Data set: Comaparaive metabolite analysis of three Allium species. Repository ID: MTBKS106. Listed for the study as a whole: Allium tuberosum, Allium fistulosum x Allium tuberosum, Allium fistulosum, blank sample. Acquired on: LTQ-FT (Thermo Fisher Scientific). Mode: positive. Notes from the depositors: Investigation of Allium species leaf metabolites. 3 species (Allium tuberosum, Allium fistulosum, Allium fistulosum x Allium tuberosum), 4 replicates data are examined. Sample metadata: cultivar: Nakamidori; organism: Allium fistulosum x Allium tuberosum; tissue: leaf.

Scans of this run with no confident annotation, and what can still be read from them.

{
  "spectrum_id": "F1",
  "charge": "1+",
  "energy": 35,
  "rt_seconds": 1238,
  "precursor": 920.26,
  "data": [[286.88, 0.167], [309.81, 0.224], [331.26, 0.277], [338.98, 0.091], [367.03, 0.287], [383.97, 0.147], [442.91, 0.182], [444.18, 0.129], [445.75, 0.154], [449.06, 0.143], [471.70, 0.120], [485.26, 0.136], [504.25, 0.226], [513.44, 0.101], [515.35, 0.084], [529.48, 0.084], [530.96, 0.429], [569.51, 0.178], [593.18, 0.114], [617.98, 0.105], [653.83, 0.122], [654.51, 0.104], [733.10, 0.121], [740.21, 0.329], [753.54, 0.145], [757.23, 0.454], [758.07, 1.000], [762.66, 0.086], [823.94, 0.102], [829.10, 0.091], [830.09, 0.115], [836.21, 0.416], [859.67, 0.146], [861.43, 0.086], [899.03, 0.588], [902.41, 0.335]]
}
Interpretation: Best ion formula, uncertain: C42H47O23+. What was isolated is the M+1 isotope of that ion.

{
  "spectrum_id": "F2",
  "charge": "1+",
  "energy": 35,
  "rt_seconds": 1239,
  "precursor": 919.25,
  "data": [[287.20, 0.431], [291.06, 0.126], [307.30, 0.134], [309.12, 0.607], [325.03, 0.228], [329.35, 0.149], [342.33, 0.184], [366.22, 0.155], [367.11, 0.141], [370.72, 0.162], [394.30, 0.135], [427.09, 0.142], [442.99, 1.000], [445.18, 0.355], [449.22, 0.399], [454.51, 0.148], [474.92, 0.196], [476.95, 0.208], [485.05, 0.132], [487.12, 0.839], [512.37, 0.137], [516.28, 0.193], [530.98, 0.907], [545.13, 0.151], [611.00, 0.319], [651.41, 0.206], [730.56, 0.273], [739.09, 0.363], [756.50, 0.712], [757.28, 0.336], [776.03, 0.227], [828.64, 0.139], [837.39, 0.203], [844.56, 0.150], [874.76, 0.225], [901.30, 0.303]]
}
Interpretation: Best ion formula, uncertain: C42H47O23+. A better scan would help confirm this.

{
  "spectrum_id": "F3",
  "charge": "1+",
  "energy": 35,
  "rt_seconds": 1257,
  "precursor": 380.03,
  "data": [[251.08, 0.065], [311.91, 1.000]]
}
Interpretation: Likely inorganic or metal-containing ion.

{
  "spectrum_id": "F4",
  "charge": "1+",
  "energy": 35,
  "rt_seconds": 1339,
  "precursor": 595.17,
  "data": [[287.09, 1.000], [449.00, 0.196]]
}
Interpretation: Tentatively Cyanidin-3-O-rutinoside, CC1OC(OCC2OC(Oc3cc4c(O)cc(O)cc4[o+]c3-c3ccc(O)c(O)c3)C(O)C(O)C2O)C(O)C(O)C1O or a related isomer (C27H31O15, [M]+). Class: Flavonoids. A better scan would help confirm this.
Ranked candidates: 0.52 Cyanidin-3-O-rutinoside, CC1OC(OCC2OC(Oc3cc4c(O)cc(O)cc4[o+]c3-c3ccc(O)c(O)c3)C(O)C(O)C2O)C(O)C(O)C1O as [M]+; 0.04 kaempferol-3-O-rutinoside, CC1OC(OCC2OC(Oc3c(-c4ccc(O)cc4)oc4cc(O)cc(O)c4c3=O)C(O)C(O)C2O)C(O)C(O)C1O as [M+H]+; 0.44 not listed

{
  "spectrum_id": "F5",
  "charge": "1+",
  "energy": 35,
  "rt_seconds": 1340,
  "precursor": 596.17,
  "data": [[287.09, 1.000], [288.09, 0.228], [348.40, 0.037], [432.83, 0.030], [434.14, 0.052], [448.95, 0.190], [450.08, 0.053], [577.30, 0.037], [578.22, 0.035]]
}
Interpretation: Tentatively Cyanidin-3-O-rutinoside, CC1OC(OCC2OC(Oc3cc4c(O)cc(O)cc4[o+]c3-c3ccc(O)c(O)c3)C(O)C(O)C2O)C(O)C(O)C1O or a related isomer (C27H31O15, [M]+). What was isolated is the M+1 isotope of that ion.

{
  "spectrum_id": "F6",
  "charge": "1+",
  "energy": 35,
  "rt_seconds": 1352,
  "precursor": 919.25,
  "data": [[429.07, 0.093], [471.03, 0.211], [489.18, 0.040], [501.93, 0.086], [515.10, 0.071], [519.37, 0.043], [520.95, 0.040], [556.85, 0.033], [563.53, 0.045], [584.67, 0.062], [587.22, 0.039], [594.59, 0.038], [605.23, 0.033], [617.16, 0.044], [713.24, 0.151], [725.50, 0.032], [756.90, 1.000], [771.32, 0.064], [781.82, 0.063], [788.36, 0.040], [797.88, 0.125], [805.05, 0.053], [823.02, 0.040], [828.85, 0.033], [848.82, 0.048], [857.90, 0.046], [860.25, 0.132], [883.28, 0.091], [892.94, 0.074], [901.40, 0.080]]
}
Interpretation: Best ion formula, uncertain: C42H47O23+. A better scan would help confirm this.

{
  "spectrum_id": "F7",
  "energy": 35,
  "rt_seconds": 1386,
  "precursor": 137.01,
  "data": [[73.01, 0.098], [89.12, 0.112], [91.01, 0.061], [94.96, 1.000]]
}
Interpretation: Best ion formula, uncertain: C4H9OS2+. A better scan would help confirm this.

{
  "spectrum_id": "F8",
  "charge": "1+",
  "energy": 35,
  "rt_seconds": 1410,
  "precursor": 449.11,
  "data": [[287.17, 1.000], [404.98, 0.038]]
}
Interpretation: Best ion formula, uncertain: C21H21O11+. A better scan would help confirm this.

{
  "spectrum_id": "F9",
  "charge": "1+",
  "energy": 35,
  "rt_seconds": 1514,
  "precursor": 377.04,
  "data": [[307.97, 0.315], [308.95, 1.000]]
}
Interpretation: Likely inorganic or metal-containing ion. A better scan would help confirm this.

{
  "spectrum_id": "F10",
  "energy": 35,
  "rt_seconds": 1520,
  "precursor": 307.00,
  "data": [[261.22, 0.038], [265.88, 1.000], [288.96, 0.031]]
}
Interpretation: Likely inorganic or metal-containing ion.

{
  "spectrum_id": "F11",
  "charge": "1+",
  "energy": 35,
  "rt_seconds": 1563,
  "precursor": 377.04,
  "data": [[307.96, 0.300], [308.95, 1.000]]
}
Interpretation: Likely inorganic or metal-containing ion. A better scan would help confirm this.

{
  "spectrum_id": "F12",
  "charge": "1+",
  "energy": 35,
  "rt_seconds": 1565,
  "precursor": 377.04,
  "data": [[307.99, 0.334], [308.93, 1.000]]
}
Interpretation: Likely inorganic or metal-containing ion. A better scan would help confirm this.

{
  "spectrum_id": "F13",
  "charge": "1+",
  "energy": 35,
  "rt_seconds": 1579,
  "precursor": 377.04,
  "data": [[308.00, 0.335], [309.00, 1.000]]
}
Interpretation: Likely inorganic or metal-containing ion. A better scan would help confirm this.

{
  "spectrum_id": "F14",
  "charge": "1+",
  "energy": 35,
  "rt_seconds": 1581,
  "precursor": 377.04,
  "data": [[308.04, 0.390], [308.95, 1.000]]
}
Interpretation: Likely metal adduct ion.

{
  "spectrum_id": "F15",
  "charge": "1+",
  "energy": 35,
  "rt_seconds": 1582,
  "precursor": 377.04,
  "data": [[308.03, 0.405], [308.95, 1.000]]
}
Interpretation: Likely inorganic or metal-containing ion. A better scan would help confirm this.

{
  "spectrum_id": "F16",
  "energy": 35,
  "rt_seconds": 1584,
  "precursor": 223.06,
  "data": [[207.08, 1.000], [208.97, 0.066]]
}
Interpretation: Likely siloxane background ion. A better scan would help confirm this.
